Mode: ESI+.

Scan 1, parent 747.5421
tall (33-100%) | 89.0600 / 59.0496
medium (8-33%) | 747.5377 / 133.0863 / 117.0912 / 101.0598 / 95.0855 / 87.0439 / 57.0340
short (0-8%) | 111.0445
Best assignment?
By mass alone: 117.0912 C6H13O2+, 111.0445 C6H7O2+, 101.0598 C5H9O2+, 95.0855 C7H11+, 89.0600 C4H9O2+, 87.0439 C4H7O2+, 59.0496 C3H7O+, 57.0340 C3H5O+. Commonly read as 89.0600 (polyethylene glycol unit), though other structures fit. Ranked ion formulas (unconfirmed): C44H75O9+ 0.22. Eluted at 9.4 min.

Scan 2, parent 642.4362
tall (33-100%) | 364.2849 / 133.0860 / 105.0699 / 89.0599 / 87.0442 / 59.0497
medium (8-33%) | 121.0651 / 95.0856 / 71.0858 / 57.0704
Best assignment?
By mass alone: 121.0651 C8H9O+, 105.0699 C8H9+, 95.0856 C7H11+, 89.0599 C4H9O2+, 87.0442 C4H7O2+, 71.0858 C5H11+, 59.0497 C3H7O+, 57.0704 C4H9+. Commonly read as 89.0599 (polyethylene glycol unit), though other structures fit. Eluted at 9.4 min.

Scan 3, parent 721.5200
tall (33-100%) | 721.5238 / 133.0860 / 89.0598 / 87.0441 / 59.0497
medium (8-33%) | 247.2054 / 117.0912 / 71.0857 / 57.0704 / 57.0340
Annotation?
Likely formula C40H74O9 ([M+Na]+, ion C40H74NaO9+). This ion alone may not settle the call. Eluted at 9.3 min.
Peak assignments: 57.0340 C3H5O+ | 57.0704 C4H9+ | 59.0497 C3H7O+ | 71.0857 C5H11+ | 87.0441 C4H7O2+ | 117.0912 C6H13O2+ | 247.2054 C17H27O+ | 721.5238 C40H74NaO9+ (precursor)

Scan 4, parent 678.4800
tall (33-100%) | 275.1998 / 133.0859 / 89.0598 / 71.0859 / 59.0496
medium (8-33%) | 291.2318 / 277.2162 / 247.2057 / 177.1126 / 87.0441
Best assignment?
By mass alone: 89.0598 C4H9O2+, 87.0441 C4H7O2+, 71.0859 C5H11+, 59.0496 C3H7O+. Commonly read as 89.0598 (polyethylene glycol unit), though other structures fit. Eluted at 9.7 min.

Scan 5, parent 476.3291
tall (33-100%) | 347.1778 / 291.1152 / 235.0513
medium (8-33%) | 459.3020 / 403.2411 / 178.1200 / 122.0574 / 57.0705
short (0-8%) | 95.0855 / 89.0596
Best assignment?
Best ion formula, uncertain: C28H47NO3P+. Likely class: Benzene and substituted derivatives. Eluted at 9.2 min.
Structure candidates for C28H43O3P [M+NH4]+, most likely first: bis(2,4-ditert-butylphenyl) hydrogen phosphite, CC(C)(C)c1ccc(OP(O)Oc2ccc(C(C)(C)C)cc2C(C)(C)C)c(C(C)(C)C)c1 (0.44) | none of these (0.56)
Peak assignments: 57.0705 C4H9+ | 95.0855 C7H11+ | 235.0513 C12H12O3P+ | 291.1152 C16H20O3P+ | 347.1778 C20H28O3P+ | 403.2411 C24H36O3P+ | 459.3020 C28H44O3P+

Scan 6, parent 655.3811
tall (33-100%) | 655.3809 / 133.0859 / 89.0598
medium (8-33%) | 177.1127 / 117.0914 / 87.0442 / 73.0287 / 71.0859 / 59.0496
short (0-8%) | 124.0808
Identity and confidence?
By mass alone: 117.0914 C6H13O2+, 89.0598 C4H9O2+, 87.0442 C4H7O2+, 73.0287 C3H5O2+, 71.0859 C5H11+, 59.0496 C3H7O+. Commonly read as 89.0598 (polyethylene glycol unit), though other structures fit. Ranked ion formulas (unconfirmed): C31H60O12P+ 0.37; C36H56NaO9+ 0.13; C38H55O9+ 0.09. Eluted at 9.2 min.

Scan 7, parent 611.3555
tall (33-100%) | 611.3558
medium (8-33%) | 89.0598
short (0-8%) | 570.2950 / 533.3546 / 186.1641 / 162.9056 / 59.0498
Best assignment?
Best ion formula, uncertain: C34H52NaO8+. Eluted at 9.8 min.
Peak assignments: 59.0498 C3H7O+ | 611.3558 C34H52NaO8+ (precursor)

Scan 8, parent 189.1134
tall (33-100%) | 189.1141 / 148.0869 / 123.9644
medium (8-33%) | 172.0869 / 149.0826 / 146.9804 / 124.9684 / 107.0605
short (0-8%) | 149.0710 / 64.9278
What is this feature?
Ion formula C10H13N4+; adduct and structure open. A better scan would help confirm this. Eluted at 9.4 min.
Peak assignments: 107.0605 C6H7N2+ | 148.0869 C8H10N3+ | 149.0826 C7H9N4+ | 172.0869 C10H10N3+ | 189.1141 C10H13N4+ (precursor)

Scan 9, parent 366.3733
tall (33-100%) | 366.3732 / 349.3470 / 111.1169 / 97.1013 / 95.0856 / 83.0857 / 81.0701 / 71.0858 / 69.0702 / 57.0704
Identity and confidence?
Likely formula C24H47NO ([M+H]+, ion C24H48NO+). Likely class: Fatty Acyls. Eluted at 9.5 min.
Peak assignments: 57.0704 C4H9+ | 69.0702 C5H9+ | 71.0858 C5H11+ | 81.0701 C6H9+ | 83.0857 C6H11+ | 95.0856 C7H11+ | 97.1013 C7H13+ | 111.1169 C8H15+ | 349.3470 C24H45O+ | 366.3732 C24H48NO+ (precursor)

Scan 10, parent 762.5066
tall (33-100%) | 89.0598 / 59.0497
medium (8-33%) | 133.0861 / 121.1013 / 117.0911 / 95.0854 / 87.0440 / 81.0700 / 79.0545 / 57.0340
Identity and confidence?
Best ion formula, uncertain: C43H73NO8P+. Eluted at 9.4 min.
Peak assignments: 57.0340 C3H5O+ | 59.0497 C3H7O+ | 79.0545 C6H7+ | 81.0700 C6H9+ | 87.0440 C4H7O2+ | 95.0854 C7H11+ | 117.0911 C6H13O2+ | 121.1013 C9H13+

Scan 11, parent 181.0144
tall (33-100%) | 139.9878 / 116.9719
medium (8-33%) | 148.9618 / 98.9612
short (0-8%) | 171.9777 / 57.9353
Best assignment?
Reads as inorganic or metal-containing ion. Eluted at 9.7 min.

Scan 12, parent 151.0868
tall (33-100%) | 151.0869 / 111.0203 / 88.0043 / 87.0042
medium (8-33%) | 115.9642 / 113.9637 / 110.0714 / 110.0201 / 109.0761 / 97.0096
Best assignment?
Best ion formula, uncertain: C8H11N2O+. Much of the strong signal is not assigned to this ion. Eluted at 9.4 min.

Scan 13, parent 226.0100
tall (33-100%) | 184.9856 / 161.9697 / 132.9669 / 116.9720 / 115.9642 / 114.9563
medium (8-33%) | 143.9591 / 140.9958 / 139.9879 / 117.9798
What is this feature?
Reads as inorganic or metal-containing ion. Eluted at 9.6 min.

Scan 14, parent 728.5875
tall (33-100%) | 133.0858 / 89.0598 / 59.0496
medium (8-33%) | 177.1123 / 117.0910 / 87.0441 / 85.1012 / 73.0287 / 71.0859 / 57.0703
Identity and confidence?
Tentatively CCCCCCCCCCCCCCCCCCOCCOCCOCCOCCOCCOCCOCCOCCOCCOCCO or a related isomer (C38H78O11, [M+NH4]+). Likely class: Organooxygen compounds. Eluted at 9.1 min.
Structure candidates for C38H78O11 [M+NH4]+, most likely first: CCCCCCCCCCCCCCCCCCOCCOCCOCCOCCOCCOCCOCCOCCOCCOCCO (0.66) | none of these (0.34)
Peak assignments: 57.0703 C4H9+ | 59.0496 C3H7O+ | 71.0859 C5H11+ | 73.0287 C3H5O2+ | 85.1012 C6H13+ | 87.0441 C4H7O2+ | 117.0910 C6H13O2+

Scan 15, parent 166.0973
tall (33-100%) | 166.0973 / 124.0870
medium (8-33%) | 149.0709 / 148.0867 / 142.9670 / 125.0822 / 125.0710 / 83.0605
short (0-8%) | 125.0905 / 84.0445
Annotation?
Likely formula C8H11N3O ([M+H]+, ion C8H12N3O+). Eluted at 9.2 min.
Structure candidates for C8H11N3O [M+H]+, most likely first: N-(2,5-dimethylpyrimidin-4-yl)acetamide, CC(=O)Nc1nc(C)ncc1C (in silico) (0.09) | CC(=O)Nc1cnc(C)nc1C (in silico) (0.04) | CC(=O)Nc1nc(C)cnc1C (in silico) (0.04) | none of these (0.83)
Peak assignments: 83.0605 C4H7N2+ | 84.0445 C4H6NO+ | 124.0870 C6H10N3+ | 125.0710 C6H9N2O+ | 148.0867 C8H10N3+ | 149.0709 C8H9N2O+ | 166.0973 C8H12N3O+ (precursor)

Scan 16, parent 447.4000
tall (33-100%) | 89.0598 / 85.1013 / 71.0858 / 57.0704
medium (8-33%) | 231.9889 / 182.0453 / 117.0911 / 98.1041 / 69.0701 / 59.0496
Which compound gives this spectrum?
By mass alone: 117.0911 C6H13O2+, 89.0598 C4H9O2+, 85.1013 C6H13+, 71.0858 C5H11+, 69.0701 C5H9+, 59.0496 C3H7O+, 57.0704 C4H9+. Commonly read as 89.0598 (polyethylene glycol unit), though other structures fit. Eluted at 9.3 min.

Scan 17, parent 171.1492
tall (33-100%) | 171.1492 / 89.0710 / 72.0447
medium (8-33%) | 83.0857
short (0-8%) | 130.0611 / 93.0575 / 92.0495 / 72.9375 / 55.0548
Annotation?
Likely formula C9H18N2O ([M+H]+, ion C9H19N2O+). Eluted at 9.5 min.
Structure candidates for C9H18N2O [M+H]+, most likely first: 3-Cyclohexyl-1,1-dimethylurea, CN(C)C(=O)NC1CCCCC1 (0.28) | none of these (0.72)
Peak assignments: 55.0548 C4H7+ | 72.0447 C3H6NO+ | 83.0857 C6H11+ | 89.0710 C3H9N2O+ | 92.0495 C6H6N+ | 171.1492 C9H19N2O+ (precursor)

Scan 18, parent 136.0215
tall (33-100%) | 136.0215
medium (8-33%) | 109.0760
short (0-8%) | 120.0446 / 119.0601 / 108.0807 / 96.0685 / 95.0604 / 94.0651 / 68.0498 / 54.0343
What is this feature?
Best ion formula, uncertain: C7H6NS+. This spectrum alone may not be enough to confirm it. Eluted at 9.1 min.

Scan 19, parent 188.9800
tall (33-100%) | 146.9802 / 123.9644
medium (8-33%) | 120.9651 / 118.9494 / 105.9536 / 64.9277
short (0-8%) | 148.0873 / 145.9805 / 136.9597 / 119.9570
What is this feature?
Reads as inorganic or metal-containing ion. Eluted at 9.6 min.

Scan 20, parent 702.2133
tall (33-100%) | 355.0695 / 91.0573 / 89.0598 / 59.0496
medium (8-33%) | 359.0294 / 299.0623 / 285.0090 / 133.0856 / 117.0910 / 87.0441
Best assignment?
Reads as siloxane background ion. Eluted at 9.3 min.

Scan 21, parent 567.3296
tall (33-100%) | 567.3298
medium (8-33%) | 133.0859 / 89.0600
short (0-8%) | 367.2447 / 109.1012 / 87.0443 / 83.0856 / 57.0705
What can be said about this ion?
By mass alone: 109.1012 C8H13+, 89.0600 C4H9O2+, 87.0443 C4H7O2+, 83.0856 C6H11+, 57.0705 C4H9+. Commonly read as 89.0600 (polyethylene glycol unit), though other structures fit. Ranked ion formulas (unconfirmed): C32H48NaO7+ 0.32. Eluted at 9.6 min.

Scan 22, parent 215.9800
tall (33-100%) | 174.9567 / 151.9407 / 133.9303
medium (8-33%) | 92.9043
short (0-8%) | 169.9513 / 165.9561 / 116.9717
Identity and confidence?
Reads as inorganic or metal-containing ion. Eluted at 9.6 min.

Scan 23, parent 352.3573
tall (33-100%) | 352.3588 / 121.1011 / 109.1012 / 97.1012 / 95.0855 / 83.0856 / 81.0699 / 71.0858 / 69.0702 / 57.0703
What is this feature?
Likely formula C23H45NO ([M+H]+, ion C23H46NO+). Eluted at 9.3 min.
Peak assignments: 57.0703 C4H9+ | 69.0702 C5H9+ | 71.0858 C5H11+ | 81.0699 C6H9+ | 83.0856 C6H11+ | 95.0855 C7H11+ | 97.1012 C7H13+ | 109.1012 C8H13+ | 121.1011 C9H13+ | 352.3588 C23H46NO+ (precursor)

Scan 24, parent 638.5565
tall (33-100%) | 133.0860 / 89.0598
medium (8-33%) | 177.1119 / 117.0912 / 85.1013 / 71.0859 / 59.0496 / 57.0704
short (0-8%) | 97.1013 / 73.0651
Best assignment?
Likely formula C35H72O8 ([M+NH4]+, ion C35H76NO8+). Likely class: Organooxygen compounds. Eluted at 9.8 min.
Structure candidates for C35H72O8 [M+NH4]+, most likely first: CCCCCCCCCCCCCOCCOCCOCCOCCOCCOCCOCCOCCCCCCCC (0.21) | CCCCCCCCCCCCCCCCCCCCCOCCOCCOCCOCCOCCOCCOCCO (in silico) (0.04) | none of these (0.75)
Peak assignments: 57.0704 C4H9+ | 59.0496 C3H7O+ | 71.0859 C5H11+ | 73.0651 C4H9O+ | 85.1013 C6H13+ | 97.1013 C7H13+ | 117.0912 C6H13O2+

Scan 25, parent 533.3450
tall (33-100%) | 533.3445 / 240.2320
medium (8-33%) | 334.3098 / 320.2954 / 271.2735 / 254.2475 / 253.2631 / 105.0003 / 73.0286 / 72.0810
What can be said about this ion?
By mass alone: 73.0286 C3H5O2+, 72.0810 C4H10N+. Eluted at 9.7 min.

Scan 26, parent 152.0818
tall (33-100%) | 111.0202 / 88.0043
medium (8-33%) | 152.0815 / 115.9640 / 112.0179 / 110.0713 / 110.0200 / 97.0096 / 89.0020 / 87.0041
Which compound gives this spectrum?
Best ion formula, uncertain: C7H10N3O+. A better scan would help confirm this. Much of the strong signal is not assigned to this ion. Eluted at 9.2 min.

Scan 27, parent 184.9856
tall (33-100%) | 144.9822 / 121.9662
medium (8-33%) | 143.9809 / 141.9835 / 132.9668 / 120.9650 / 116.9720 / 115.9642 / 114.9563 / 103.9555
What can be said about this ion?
Reads as inorganic or metal-containing ion. Eluted at 9.5 min.

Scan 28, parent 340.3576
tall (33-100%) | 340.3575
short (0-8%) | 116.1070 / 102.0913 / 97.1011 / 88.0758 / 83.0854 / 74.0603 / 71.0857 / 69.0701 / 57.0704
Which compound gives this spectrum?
Tentatively Docosanamide, CCCCCCCCCCCCCCCCCCCCCC(N)=O or a related isomer (C22H45NO, [M+H]+). Eluted at 9.5 min.
Structure candidates for C22H45NO [M+H]+, most likely first: Docosanamide, CCCCCCCCCCCCCCCCCCCCCC(N)=O (0.65) | none of these (0.35)
Peak assignments: 57.0704 C4H9+ | 69.0701 C5H9+ | 71.0857 C5H11+ | 74.0603 C3H8NO+ | 83.0854 C6H11+ | 88.0758 C4H10NO+ | 97.1011 C7H13+ | 102.0913 C5H12NO+ | 116.1070 C6H14NO+ | 340.3575 C22H46NO+ (precursor)

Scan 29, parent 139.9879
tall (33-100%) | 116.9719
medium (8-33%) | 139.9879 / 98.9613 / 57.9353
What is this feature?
Reads as inorganic or metal-containing ion. Eluted at 9.7 min.

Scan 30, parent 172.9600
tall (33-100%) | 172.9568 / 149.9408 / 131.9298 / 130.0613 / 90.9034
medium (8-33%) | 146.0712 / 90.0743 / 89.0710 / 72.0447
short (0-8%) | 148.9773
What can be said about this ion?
Unassigned. Eluted at 9.4 min.

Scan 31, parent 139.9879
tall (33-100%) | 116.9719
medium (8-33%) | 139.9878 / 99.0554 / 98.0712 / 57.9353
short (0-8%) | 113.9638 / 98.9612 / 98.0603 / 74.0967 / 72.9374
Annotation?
Likely nickel adduct ion: NiC4H6N2+. Eluted at 9.2 min.

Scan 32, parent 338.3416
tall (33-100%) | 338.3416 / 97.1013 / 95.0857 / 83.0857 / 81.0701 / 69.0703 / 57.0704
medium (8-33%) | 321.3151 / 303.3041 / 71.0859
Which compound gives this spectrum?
Likely formula C22H43NO ([M+H]+, ion C22H44NO+). Likely class: Fatty Acyls. Eluted at 9.4 min.
Peak assignments: 57.0704 C4H9+ | 69.0703 C5H9+ | 71.0859 C5H11+ | 81.0701 C6H9+ | 83.0857 C6H11+ | 95.0857 C7H11+ | 97.1013 C7H13+ | 303.3041 C22H39+ | 321.3151 C22H41O+ | 338.3416 C22H44NO+ (precursor)

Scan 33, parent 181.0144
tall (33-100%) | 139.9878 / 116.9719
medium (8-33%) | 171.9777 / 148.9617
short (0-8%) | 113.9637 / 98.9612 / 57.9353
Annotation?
Reads as inorganic or metal-containing ion. Eluted at 9.2 min.

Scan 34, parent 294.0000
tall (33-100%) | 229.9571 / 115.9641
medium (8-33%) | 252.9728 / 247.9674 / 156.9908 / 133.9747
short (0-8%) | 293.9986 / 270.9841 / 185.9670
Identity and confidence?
Reads as inorganic or metal-containing ion. Eluted at 9.7 min.

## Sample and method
Source: Mus musculus
Mass spectrometer: Q Exactive
Extract: methanol-water (4:1)
Treatment: control (no sleep deprivation)
Health: healthy
Method: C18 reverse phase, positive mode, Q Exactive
Strain: C57BL/6N
Material: serum
Title: ONR Primary - plasma
Accession: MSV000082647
